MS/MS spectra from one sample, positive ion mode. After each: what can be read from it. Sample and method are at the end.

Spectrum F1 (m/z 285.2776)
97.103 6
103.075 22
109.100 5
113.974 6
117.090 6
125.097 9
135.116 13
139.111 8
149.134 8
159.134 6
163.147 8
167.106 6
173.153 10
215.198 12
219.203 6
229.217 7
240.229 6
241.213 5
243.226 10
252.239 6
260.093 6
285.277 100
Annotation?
Tentative composition C18H37O2+. A better scan would help confirm this. RT = 260 s

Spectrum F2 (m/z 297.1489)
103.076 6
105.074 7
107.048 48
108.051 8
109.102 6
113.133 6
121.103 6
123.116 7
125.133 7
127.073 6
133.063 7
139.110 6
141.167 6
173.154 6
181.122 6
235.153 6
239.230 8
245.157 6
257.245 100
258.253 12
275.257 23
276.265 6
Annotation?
Tentative composition C19H21O3+. A better scan would help confirm this. Much of the strong signal is not assigned to this ion. RT = 261 s

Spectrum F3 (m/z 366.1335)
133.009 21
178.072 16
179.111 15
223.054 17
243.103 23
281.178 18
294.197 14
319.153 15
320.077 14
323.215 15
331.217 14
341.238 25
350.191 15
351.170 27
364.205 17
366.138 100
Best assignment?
Tentative composition C19H21NNaO5+. Another ion of the same compound would help confirm this. RT = 263 s

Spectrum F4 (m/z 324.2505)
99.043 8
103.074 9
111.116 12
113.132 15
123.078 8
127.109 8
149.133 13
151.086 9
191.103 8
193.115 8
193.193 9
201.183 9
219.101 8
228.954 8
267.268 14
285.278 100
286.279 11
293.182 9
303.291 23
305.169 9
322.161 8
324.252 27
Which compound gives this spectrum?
Tentative composition C17H35NNaO3+. Another ion of the same compound would help confirm this. Much of the strong signal is not assigned to this ion. RT = 268 s

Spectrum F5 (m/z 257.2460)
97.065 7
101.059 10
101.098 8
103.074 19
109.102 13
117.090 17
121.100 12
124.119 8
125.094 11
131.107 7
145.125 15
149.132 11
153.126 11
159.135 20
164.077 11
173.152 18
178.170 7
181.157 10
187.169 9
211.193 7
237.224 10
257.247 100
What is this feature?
Tentative composition C16H33O2+. RT = 269 s

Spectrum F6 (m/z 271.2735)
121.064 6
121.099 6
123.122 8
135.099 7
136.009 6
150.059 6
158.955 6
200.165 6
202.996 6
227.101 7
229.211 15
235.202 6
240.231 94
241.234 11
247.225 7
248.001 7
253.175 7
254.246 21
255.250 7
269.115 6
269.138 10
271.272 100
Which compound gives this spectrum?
Tentatively putrescine-C12:0, CCCCCCCCCCCC(=O)NCCCCN or a related isomer (C16H34N2O, [M+H]+). RT = 270 s.
Peaks: 121.099: C9H13+; 240.231: C15H30NO+; 254.246: C16H32NO+; 271.272: C16H35N2O+ (precursor)

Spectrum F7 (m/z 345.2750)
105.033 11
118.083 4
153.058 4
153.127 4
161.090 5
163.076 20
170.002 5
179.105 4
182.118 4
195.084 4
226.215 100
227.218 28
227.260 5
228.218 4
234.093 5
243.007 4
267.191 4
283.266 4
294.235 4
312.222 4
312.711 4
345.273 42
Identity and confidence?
Likely CCCCCCCCCCCC(=O)NCCN(CCO)CC(=O)O or a close isomer (C18H36N2O4, [M+H]+). RT = 271 s.
Chance of each structure for C18H36N2O4 [M+H]+: 73% CCCCCCCCCCCC(=O)NCCN(CCO)CC(=O)O; 27% not listed
Peaks: 105.033: C7H5O+; 153.127: C10H17O+; 161.090: C6H13N2O3+; 163.076: C10H11O2+; 179.105: C11H15O2+; 182.118: C10H16NO2+; 226.215: C14H28NO+; 267.191: C16H27O3+; 345.273: C18H37N2O4+ (precursor)

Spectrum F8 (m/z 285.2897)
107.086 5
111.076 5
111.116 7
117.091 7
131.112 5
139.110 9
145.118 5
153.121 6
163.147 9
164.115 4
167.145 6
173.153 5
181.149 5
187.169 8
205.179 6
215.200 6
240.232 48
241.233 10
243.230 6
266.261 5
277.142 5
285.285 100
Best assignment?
Tentative composition C17H37N2O+. A better scan would help confirm this. RT = 274 s

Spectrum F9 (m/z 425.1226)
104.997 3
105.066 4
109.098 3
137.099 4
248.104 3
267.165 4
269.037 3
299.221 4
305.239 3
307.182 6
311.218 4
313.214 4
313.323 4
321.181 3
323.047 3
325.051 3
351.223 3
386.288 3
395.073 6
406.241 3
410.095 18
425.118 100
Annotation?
The ion is C21H22NaO8+. A better scan would help confirm this. RT = 279 s

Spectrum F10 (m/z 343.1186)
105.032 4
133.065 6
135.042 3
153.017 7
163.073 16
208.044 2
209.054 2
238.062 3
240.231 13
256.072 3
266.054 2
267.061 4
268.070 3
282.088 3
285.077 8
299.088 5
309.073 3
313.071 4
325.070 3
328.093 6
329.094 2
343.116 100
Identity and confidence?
Reads as metal adduct ion. RT = 280 s

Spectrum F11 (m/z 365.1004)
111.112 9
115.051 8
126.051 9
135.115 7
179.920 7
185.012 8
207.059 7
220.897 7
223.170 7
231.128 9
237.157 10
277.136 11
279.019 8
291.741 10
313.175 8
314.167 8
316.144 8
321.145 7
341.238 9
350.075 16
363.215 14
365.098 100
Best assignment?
Tentative composition C19H18NaO6+. A better scan would help confirm this. RT = 281 s

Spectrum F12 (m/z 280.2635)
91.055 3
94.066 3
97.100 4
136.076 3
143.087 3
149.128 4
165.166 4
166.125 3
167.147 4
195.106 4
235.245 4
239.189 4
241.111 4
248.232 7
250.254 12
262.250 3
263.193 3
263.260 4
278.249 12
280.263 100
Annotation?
Tentative composition C18H34NO+. RT = 282 s

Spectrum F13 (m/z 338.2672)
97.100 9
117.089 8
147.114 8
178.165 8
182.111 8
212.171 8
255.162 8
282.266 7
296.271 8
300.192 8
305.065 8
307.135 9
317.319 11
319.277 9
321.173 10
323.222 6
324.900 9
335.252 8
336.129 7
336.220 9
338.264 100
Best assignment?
Tentative composition C20H36NO3+. A better scan would help confirm this. RT = 283 s

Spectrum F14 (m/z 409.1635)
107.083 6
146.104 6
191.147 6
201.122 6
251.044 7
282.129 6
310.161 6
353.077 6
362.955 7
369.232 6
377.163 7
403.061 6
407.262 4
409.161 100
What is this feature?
Tentative composition C22H26NaO6+. Another ion of the same compound would help confirm this. RT = 283 s

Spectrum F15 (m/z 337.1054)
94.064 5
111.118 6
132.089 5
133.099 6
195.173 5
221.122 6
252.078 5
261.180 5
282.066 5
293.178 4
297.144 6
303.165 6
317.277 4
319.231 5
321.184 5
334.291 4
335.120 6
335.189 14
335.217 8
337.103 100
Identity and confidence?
Tentative composition C18H18NaO5+. Another ion of the same compound would help confirm this. RT = 287 s

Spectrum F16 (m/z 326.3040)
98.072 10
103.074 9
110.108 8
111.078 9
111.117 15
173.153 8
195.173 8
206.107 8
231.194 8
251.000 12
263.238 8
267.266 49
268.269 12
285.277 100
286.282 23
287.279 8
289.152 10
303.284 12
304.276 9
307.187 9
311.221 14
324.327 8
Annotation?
Tentative composition C20H40NO2+. RT = 292 s.
Peaks: 103.074: C5H11O2+; 111.078: C7H11O+; 111.117: C8H15+; 173.153: C10H21O2+; 195.173: C13H23O+; 263.238: C18H31O+; 267.266: C18H35O+; 285.277: C18H37O2+

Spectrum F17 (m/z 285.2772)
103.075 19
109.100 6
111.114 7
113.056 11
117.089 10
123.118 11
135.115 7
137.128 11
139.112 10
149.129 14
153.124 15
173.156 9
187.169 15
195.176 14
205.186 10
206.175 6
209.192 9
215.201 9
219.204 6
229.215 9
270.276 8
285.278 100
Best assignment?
Tentative composition C18H37O2+. RT = 293 s

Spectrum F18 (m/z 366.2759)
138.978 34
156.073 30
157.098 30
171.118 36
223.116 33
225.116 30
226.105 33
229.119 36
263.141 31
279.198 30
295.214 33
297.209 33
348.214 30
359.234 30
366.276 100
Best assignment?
Tentative composition C20H36N3O3+. A better scan would help confirm this. RT = 294 s

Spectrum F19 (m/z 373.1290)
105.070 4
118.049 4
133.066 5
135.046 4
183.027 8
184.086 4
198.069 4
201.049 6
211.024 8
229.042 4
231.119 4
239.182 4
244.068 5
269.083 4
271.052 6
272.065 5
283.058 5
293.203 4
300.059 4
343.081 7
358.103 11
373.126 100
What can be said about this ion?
Tentatively Tangeritin, COc1ccc(-c2cc(=O)c3c(OC)c(OC)c(OC)c(OC)c3o2)cc1 or a related isomer (C20H20O7, [M+H]+). RT = 295 s

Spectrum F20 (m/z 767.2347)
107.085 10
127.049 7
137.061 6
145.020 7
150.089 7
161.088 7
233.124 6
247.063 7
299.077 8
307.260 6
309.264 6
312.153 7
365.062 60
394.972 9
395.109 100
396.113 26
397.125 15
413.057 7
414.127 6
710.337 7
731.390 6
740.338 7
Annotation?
Tentative composition C40H40NaO14+. RT = 296 s.
Peaks: 107.085: C8H11+; 247.063: C6H15O10+; 299.077: C13H15O8+

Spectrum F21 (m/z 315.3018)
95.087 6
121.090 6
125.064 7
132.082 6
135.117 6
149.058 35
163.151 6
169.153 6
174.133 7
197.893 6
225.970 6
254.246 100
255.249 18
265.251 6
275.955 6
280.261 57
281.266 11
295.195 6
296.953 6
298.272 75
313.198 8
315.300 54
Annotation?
Tentative composition C18H39N2O2+. RT = 297 s.
Chance of each structure for C18H38N2O2 [M+H]+: 5% N-(2-aminoethyl)-N-(2-hydroxyethyl)tetradecanamide, CCCCCCCCCCCCCC(=O)N(CCN)CCO; 5% N-[2-(2-hydroxyethylamino)ethyl]tetradecanamide, CCCCCCCCCCCCCC(=O)NCCNCCO; 90% not listed
Peaks: 95.087: C7H11+; 135.117: C10H15+; 254.246: C16H32NO+; 280.261: C18H34NO+; 298.272: C18H36NO2+; 315.300: C18H39N2O2+ (precursor)

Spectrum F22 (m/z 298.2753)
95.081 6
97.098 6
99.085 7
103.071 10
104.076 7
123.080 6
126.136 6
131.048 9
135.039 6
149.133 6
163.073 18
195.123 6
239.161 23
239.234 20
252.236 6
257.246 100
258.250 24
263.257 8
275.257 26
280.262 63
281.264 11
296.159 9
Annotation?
Tentative composition C18H36NO2+. RT = 299 s.
Peaks: 123.080: C8H11O+; 149.133: C11H17+; 239.234: C16H31O+; 257.246: C16H33O2+; 280.262: C18H34NO+

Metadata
Sample origin: Homo sapiens
Instrument: maXis
Sample metadata: material: skin swab
Project: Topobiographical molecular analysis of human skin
